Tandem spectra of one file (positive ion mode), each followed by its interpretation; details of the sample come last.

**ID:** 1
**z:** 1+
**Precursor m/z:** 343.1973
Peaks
70.0655,"999" [C4H8N+]
72.0811,"243" [C4H10N+]
105.0337,"250" [C7H5O+]
116.0708,"233" [C5H10NO2+]
129.1026,"191" [C6H13N2O+]
143.1182,"223" [C7H15N2O+]
163.0756,"413" [C10H11O2+ loss of C5H16N4O3]
173.0925,"507" [C7H13N2O3+ loss of C8H14N2O2]
209.0926,"177" [C10H13N2O3+ loss of C5H14N2O2]
215.1394,"163" [C10H19N2O3+ loss of C5H8N2O2]
END
Likely formula C15H26N4O5 ([M+H]+, ion C15H27N4O5+). It comes off at 43 s.

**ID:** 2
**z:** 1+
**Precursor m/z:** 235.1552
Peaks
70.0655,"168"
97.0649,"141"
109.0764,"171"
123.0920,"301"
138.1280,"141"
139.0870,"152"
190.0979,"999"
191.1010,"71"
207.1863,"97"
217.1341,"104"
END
Neutral losses: C2H7N to 190.0979. By mass alone: 139.0870 C7H11N2O+, 138.1280 C9H16N+, 123.0920 C7H11N2+, 109.0764 C6H9N2+, 70.0655 C4H8N+. Tentative formulas, best first: C12H19N4O+, score 0.43. It comes off at 123 s.

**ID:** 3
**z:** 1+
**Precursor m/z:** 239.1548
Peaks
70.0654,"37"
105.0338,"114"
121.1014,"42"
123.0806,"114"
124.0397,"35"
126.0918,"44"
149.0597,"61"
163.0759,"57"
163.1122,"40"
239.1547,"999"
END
By mass alone: 121.1014 C9H13+. It comes off at 213 s.

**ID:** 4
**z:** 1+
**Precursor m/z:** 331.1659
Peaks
95.0856,"44" [C7H11+]
99.0441,"51" [C5H7O2+]
109.0654,"42" [C7H9O+]
121.1016,"41" [C9H13+]
123.0807,"64" [C8H11O+]
149.0600,"999" [C9H9O2+ loss of C9H14N2O2]
169.0864,"47" [C9H13O3+ loss of C9H10N2O]
193.0865,"185" [C11H13O3+ loss of C7H10N2O]
261.1492,"189" [C16H21O3+ loss of C2H2N2O]
331.1646,"351" [C18H23N2O4+ precursor]
END
Likely formula C18H22N2O4 ([M+H]+, ion C18H23N2O4+). It comes off at 243 s.

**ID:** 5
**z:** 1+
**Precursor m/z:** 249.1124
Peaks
59.0497,"19" [C3H7O+ loss of C11H10O3]
71.0496,"22" [C4H7O+ loss of C10H10O3]
97.0648,"18" [C6H9O+ loss of C8H8O3]
101.0600,"20" [C5H9O2+ loss of C9H8O2]
119.0861,"17" [C9H11+ loss of C5H6O4]
123.0812,"16" [C8H11O+ loss of C6H6O3]
137.0967,"20" [C9H13O+ loss of C5H4O3]
207.0658,"143" [C11H11O4+ loss of C3H6]
217.1348,"21"
249.1128,"999" [C14H17O4+ precursor]
END
Ion formula probably C14H17O4+. It comes off at 246 s.

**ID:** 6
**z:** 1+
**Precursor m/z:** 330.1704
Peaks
100.0757,"133" [C5H10NO+]
119.0861,"102" [C9H11+]
165.0907,"241" [C10H13O2+ loss of C9H11NO2]
246.0767,"119" [C13H12NO4+ loss of C6H12]
260.1296,"164" [C15H18NO3+ loss of C4H6O]
271.0970,"246" [C16H15O4+ loss of C3H9N]
288.1229,"346" [C16H18NO4+ loss of C3H6]
302.1756,"171" [C18H24NO3+ loss of CO]
312.1597,"112" [C19H22NO3+ loss of H2O]
330.1705,"999" [C19H24NO4+ precursor]
END
Likely formula C19H23NO4 ([M+H]+, ion C19H24NO4+). It comes off at 332 s.

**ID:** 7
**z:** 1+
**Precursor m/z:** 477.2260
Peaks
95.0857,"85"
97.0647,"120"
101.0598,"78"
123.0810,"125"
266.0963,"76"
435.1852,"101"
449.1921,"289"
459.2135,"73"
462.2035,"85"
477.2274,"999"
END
By mass alone: 123.0810 C8H11O+, 101.0598 C5H9O2+, 97.0647 C6H9O+, 95.0857 C7H11+. It comes off at 401 s.

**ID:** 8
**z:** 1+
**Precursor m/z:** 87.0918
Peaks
58.0658,"50" [C3H8N+ loss of CH3N]
59.0609,"45" [C2H7N2+ loss of C2H4]
69.0576,"64"
70.0656,"757" [C4H8N+ loss of NH3]
71.0610,"40" [C3H7N2+ loss of CH4]
85.0762,"31"
87.0919,"999" [C4H11N2+ precursor]
END
[M+H]+ of C4H10N2; best candidate, uncertain: Piperazine, C1CNCCN1. It comes off at 568 s.
Structure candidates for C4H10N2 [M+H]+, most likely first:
- Piperazine, C1CNCCN1, p=68%
- pyrrolidin-3-amine, NC1CCNC1, p=4%
- other, p=28%

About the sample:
Organism: Homo sapiens
MS platform: Q Exactive
Study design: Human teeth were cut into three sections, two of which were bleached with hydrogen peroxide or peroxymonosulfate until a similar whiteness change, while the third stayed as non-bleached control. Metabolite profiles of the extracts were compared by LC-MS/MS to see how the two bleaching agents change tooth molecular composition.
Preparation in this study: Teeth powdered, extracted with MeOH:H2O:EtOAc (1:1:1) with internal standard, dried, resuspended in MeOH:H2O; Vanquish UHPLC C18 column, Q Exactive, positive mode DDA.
Material: tooth crown (enamel and dentin)
Method: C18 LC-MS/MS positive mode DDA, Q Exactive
Treatment: peroxymonosulfate bleaching
Study: phase 3 300 human teeth samples
Accession: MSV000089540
